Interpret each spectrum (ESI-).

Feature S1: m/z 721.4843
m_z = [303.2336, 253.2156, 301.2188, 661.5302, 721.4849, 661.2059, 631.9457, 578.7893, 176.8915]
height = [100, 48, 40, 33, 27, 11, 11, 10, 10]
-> Ion formula probably C38H72O10P-. The selected precursor is its M+2 isotope peak. RT = 7.6 min CE 25.

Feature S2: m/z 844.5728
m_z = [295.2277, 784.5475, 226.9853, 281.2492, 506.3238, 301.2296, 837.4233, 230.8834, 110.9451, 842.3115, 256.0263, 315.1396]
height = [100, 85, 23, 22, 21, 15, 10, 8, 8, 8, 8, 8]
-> Likely the lipid PC 36:3;O (C44H82NO9P, [M+HCOO]-). RT = 7.7 min CE 25.
Peak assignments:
281.2492 = C18H33O2-
295.2277 = C18H31O3-
315.1396 = C22H19O2-
506.3238 = C25H49NO7P-
784.5475 = C43H79NO9P- loss of C2H4O2

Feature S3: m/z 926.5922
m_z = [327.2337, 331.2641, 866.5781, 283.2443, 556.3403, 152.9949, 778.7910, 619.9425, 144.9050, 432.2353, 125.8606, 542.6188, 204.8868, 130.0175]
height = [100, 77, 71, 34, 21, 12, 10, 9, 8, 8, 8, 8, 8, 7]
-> Likely the lipid PC 44:10 (C52H84NO8P, [M+HCOO]-). RT = 8.1 min CE 25.
Peak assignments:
152.9949 = C3H6O5P-
331.2641 = C22H35O2-
432.2353 = C17H39NO9P-
556.3403 = C29H51NO7P-

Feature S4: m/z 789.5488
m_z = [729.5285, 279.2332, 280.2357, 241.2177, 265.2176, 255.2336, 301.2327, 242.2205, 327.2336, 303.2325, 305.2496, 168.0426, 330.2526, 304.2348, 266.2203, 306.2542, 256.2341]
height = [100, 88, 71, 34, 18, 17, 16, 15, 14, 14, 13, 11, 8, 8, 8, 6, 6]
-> Ion formula C42H79NO10P-; adduct and structure open. Likely class: Glycerophospholipids. The selected precursor is its M+1 isotope peak. RT = 8.4 min CE 25.

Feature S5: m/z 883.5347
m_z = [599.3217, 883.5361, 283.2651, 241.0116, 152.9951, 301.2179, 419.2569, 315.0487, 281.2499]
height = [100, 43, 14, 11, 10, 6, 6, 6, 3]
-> Ion formula C47H80O13P-; adduct and structure open. RT = 8.4 min CE 25.

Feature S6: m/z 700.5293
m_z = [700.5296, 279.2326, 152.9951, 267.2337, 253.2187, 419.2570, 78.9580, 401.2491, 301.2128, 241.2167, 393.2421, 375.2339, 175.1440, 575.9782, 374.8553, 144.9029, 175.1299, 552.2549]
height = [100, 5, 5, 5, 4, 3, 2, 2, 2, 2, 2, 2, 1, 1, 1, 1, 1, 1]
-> Ion formula probably C39H75NO7P-. Likely class: Glycerophospholipids. RT = 8.5 min CE 25.
Peak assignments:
78.9580 = O3P-
152.9951 = C3H6O5P-
241.2167 = C15H29O2-
267.2337 = C17H31O2-
279.2326 = C18H31O2-
419.2570 = C21H40O6P-
700.5296 = C39H75NO7P- precursor
Ranked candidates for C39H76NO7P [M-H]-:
CCCCCCCCC=CCCCCCCCC(=O)NCCOP(=O)(O)OCC(O)COC=CCCCCCCCCCCCCCC 0.07
CCCCCCC=CCCCCCCCCCC(=O)NCCOP(=O)(O)OCC(O)COC=CCCCCCCCCCCCCCC 0.06
something else 0.87

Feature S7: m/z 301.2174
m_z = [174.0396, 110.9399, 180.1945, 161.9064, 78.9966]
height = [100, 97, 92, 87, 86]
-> Ion formula probably C20H29O2-. Possibly formed in the source. RT = 8.6 min CE 25.

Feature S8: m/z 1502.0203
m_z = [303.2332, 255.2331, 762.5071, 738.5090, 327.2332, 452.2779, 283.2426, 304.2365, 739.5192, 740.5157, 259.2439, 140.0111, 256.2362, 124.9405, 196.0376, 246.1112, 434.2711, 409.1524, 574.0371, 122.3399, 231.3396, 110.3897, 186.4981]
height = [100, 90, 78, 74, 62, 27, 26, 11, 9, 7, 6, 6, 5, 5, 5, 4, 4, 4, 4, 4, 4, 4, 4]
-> Ion formula probably C84H147N2O16P2-. Another ion of the same compound would help confirm this. RT = 9.0 min CE 25.
Peak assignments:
140.0111 = C2H7NO4P-
196.0376 = C5H11NO5P-
246.1112 = C7H21NO6P-
255.2331 = C16H31O2-
259.2439 = C19H31-
303.2332 = C20H31O2-
409.1524 = C19H26N2O6P-
452.2779 = C21H43NO7P-

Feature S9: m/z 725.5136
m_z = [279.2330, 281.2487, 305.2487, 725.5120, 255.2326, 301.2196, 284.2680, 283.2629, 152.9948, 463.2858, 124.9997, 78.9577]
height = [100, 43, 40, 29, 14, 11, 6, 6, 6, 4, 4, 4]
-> Likely formula C41H75O8P ([M-H]-, ion C41H74O8P-). Likely class: Glycerophospholipids. RT = 9.1 min CE 25.
Peak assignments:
152.9948 = C3H6O5P-
255.2326 = C16H31O2-
279.2330 = C18H31O2-
281.2487 = C18H33O2-
305.2487 = C20H33O2-
725.5120 = C41H74O8P- precursor
Ranked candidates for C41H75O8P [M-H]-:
CCCCCC=CCC=CCCCCCCCC(=O)OCC(COP(=O)(O)OCC)OC(=O)CCCCCCCC=CCCCCCCCC (in silico) 0.09
something else 0.91

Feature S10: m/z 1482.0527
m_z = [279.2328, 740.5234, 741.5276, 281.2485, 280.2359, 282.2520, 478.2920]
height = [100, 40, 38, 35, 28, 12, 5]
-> Ion formula probably C82H151N2O16P2-. Another ion of the same compound would help confirm this. RT = 9.2 min CE 25.
Peak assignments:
279.2328 = C18H31O2-
281.2485 = C18H33O2-

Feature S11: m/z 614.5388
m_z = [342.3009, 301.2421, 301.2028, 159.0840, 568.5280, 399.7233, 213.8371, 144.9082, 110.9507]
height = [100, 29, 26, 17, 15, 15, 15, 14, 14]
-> Ion formula C36H72NO6-; adduct and structure open. This scan alone may not settle the call. RT = 9.6 min CE 25.

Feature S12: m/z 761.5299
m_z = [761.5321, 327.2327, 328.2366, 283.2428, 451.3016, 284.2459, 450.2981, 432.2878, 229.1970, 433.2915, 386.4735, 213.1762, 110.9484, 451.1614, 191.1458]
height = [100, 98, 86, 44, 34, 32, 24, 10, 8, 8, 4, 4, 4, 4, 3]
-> Ion formula probably C44H75NO7P-. RT = 9.7 min CE 25.

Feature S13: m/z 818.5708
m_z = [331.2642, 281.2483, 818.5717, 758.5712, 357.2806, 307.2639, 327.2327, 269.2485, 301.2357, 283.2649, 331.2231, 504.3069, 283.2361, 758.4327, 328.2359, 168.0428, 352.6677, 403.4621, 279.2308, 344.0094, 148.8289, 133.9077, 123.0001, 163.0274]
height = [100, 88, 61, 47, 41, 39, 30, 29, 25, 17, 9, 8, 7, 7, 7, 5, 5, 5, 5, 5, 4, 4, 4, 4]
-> Likely the lipid PE 42:6 (C47H82NO8P, [M-H]-). RT = 10.0 min CE 25.
Peak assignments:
168.0428 = C4H11NO4P-
269.2485 = C17H33O2-
281.2483 = C18H33O2-
283.2649 = C18H35O2-
307.2639 = C20H35O2-
327.2327 = C22H31O2-
331.2642 = C22H35O2-
357.2806 = C24H37O2-
818.5717 = C47H81NO8P- precursor

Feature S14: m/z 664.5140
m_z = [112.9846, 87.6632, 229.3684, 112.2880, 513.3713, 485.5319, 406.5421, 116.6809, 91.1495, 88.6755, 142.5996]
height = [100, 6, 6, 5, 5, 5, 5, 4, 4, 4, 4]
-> Likely the lipid Cer 35:1;O2 (C35H69NO3, [M+CF3COO]-). Another ion of the same compound would help confirm this. RT = 10.5 min CE 25.
Peak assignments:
112.9846 = C2F3O2-

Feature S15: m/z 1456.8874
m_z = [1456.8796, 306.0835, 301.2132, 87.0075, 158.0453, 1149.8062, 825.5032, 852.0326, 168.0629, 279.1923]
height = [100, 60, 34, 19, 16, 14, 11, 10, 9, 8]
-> Ion formula probably C71H128N3O27-. The selected precursor is its M+2 isotope peak. RT = 10.6 min CE 25.

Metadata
Species: Mus musculus
Mass spectrometer: Thermo Q Exactive Plus Orbitrap
Study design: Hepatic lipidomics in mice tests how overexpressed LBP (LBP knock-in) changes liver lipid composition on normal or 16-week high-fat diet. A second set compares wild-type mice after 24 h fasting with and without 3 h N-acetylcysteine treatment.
Treatment: 24 h fasting, no NAC
Material: liver
Genotype: wild type
Method: negative mode, reversed phase C18
Run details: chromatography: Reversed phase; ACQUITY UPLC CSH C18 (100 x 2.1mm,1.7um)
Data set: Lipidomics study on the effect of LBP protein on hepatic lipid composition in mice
